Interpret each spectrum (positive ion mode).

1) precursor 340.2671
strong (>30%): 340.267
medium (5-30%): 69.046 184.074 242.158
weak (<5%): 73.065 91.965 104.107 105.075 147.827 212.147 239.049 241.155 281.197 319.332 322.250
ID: Small ions: 104.107 C5H14NO+, 73.065 C4H9O+, 69.046 C3H5N2+. RT 114 s.

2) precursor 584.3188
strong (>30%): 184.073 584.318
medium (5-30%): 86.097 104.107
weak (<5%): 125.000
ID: Small ions: 104.107 C5H14NO+, 86.097 C5H12N+. Possible markers: 104.107 (choline). RT 114 s.

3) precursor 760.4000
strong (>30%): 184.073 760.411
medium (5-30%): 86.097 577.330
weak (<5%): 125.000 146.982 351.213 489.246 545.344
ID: Ion formula probably C35H64NNaO13P+. Another ion of the same compound would help confirm this. (p = 0.76). RT 115 s.
Peak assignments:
  86.097 = C5H12N+
  146.982 = C2H5NaO4P+
  760.411 = precursor

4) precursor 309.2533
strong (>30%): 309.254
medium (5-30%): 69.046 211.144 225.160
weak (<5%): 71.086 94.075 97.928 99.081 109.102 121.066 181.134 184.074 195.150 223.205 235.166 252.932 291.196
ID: Ion C18H33N2O2+, likely [M+H]+ of C18H32N2O2; structure open. (p = 0.85). RT 115 s.
Ranked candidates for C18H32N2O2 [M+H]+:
  15-imidazol-1-ylpentadecanoic acid, O=C(O)CCCCCCCCCCCCCCn1ccnc1: 0.07
  tetradecyl imidazole-1-carboxylate, CCCCCCCCCCCCCCOC(=O)n1ccnc1: 0.05
  CCCCCCCOC(=O)CCCCCCCn1ccnc1 (in silico): 0.03
  not listed: 0.85
Peak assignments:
  69.046 = C3H5N2+
  71.086 = C5H11+
  99.081 = C6H11O+
  109.102 = C8H13+
  121.066 = C8H9O+
  181.134 = C10H17N2O+
  195.150 = C11H19N2O+
  225.160 = C12H21N2O2+ (loss of C6H12)
  309.254 = precursor

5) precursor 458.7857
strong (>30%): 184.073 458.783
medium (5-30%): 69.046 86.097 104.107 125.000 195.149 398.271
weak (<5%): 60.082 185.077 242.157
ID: Small ions: 104.107 C5H14NO+, 86.097 C5H12N+, 69.046 C3H5N2+. RT 115 s.

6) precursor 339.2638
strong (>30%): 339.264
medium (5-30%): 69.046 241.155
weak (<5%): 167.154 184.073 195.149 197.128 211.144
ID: Ion formula probably C19H35N2O3+. (p = 0.74). RT 115 s.
Peak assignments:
  69.046 = C3H5N2+
  167.154 = C10H19N2+
  211.144 = C11H19N2O2+
  241.155 = C12H21N2O3+ (loss of C7H14)
  339.264 = precursor

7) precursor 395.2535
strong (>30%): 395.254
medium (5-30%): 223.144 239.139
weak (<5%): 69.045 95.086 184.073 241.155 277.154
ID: Small ions: 95.086 C7H11+, 69.045 C3H5N2+. RT 116 s.

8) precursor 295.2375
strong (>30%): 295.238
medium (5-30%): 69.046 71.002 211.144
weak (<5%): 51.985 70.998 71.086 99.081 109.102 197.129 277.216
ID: Ion formula probably C17H31N2O2+. (p = 0.58). RT 117 s.
Ranked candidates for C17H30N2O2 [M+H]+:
  2-imidazol-1-yltetradecanoic acid, CCCCCCCCCCCCC(C(=O)O)n1ccnc1: 0.12
  14-imidazol-1-yltetradecanoic acid, O=C(O)CCCCCCCCCCCCCn1ccnc1: 0.11
  CCCCCCCCCCCCCOC(=O)n1ccnc1 (in silico): 0.03
  not listed: 0.74
Peak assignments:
  69.046 = C3H5N2+
  71.086 = C5H11+
  197.129 = C10H17N2O2+ (loss of C7H14)
  211.144 = C11H19N2O2+ (loss of C6H12)
  295.238 = precursor

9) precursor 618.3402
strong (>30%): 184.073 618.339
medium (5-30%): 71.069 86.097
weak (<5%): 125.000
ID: Tentative formulas, best first: C30H53NO10P+ (72% of fragment height); C35H49NNaO7+ (72% of fragment height). Small ions: 86.097 C5H12N+. RT 121 s.

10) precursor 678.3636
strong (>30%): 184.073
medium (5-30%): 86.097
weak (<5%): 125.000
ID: Ion formula probably C32H57NO12P+. (p = 0.66). RT 122 s.
Peak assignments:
  86.097 = C5H12N+

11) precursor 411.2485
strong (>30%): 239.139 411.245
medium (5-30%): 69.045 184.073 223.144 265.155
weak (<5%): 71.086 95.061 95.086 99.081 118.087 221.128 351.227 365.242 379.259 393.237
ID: Small ions: 95.086 C7H11+, 95.061 C5H7N2+, 69.045 C3H5N2+. RT 122 s.

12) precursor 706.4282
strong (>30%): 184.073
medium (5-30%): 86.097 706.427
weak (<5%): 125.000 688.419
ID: Ion formula probably C35H65NO11P+. RT 122 s.
Peak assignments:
  86.097 = C5H12N+
  706.427 = precursor

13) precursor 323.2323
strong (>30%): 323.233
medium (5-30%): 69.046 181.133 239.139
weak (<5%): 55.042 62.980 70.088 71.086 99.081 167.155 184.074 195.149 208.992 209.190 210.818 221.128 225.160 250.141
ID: Small ions: 167.155 C10H19N2+, 99.081 C6H11O+, 71.086 C5H11+, 69.046 C3H5N2+. RT 123 s.

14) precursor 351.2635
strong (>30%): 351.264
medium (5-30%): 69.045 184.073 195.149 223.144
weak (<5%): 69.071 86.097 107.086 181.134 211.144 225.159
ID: Small ions: 86.097 C5H12N+, 69.071 C5H9+, 69.045 C3H5N2+. RT 124 s.

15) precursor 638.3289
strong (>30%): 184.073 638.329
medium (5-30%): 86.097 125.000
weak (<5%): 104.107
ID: Tentative formulas, best first: C29H53NO12P+ (89% of fragment height); C34H49NNaO9+ (89% of fragment height). The first would be C29H52NO12P as [M+H]+. Small ions: 86.097 C5H12N+. RT 125 s.

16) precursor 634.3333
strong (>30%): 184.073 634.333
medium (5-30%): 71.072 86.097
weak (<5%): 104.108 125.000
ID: Ion formula probably C30H53NO11P+. (p = 0.79). RT 126 s.
Peak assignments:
  86.097 = C5H12N+
  104.108 = C5H14NO+
  634.333 = precursor

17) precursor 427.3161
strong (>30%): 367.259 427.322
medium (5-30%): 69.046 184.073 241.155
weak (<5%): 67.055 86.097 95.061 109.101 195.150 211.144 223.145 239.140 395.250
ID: Small ions: 109.101 C8H13+, 95.061 C5H7N2+, 69.046 C3H5N2+. RT 127 s.

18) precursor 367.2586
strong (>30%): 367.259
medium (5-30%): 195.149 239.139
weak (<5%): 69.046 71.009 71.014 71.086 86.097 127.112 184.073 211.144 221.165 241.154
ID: Small ions: 86.097 C5H12N+, 71.086 C5H11+, 71.014 C3H3O2+, 69.046 C3H5N2+. RT 128 s.

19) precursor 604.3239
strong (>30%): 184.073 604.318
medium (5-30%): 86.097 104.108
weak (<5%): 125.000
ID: Ion formula probably C29H51NO10P+. (p = 0.73). RT 128 s.
Peak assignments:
  86.097 = C5H12N+
  104.108 = C5H14NO+

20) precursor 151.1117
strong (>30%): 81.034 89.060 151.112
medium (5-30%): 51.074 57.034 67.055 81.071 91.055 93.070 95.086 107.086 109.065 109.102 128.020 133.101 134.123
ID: The ion is C10H15O+. (p = 1.00). RT 128 s.
Peak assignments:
  57.034 = C3H5O+ (loss of C7H10)
  67.055 = C5H7+ (loss of C5H8O)
  81.034 = C5H5O+ (loss of C5H10)
  81.071 = C6H9+ (loss of C4H6O)
  91.055 = C7H7+ (loss of C3H8O)
  93.070 = C7H9+ (loss of C3H6O)
  95.086 = C7H11+ (loss of C3H4O)
  107.086 = C8H11+ (loss of C2H4O)
  109.065 = C7H9O+ (loss of C3H6)
  109.102 = C8H13+ (loss of C2H2O)
  133.101 = C10H13+ (loss of H2O)
  151.112 = precursor

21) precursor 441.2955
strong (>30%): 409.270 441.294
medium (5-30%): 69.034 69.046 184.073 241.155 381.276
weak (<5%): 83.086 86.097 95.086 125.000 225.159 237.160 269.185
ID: Mass differences fit C2H4O2 to 381.276. Small ions: 86.097 C5H12N+, 69.046 C3H5N2+, 69.034 C4H5O+. RT 129 s.

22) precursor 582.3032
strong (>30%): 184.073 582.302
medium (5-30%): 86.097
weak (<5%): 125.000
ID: Tentative formulas, best first: C31H45NNaO8+ (100% of fragment height). The first would be C31H45NO8 as [M+Na]+. Small ions: 86.097 C5H12N+. RT 129 s.

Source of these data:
Acquired on: Q Exactive
Study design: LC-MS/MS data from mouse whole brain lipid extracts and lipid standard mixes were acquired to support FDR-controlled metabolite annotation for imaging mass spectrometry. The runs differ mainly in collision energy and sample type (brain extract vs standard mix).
Material: lipid standard mix
Run type: standard
Method: reverse phase LC, Q Exactive, positive mode
Project: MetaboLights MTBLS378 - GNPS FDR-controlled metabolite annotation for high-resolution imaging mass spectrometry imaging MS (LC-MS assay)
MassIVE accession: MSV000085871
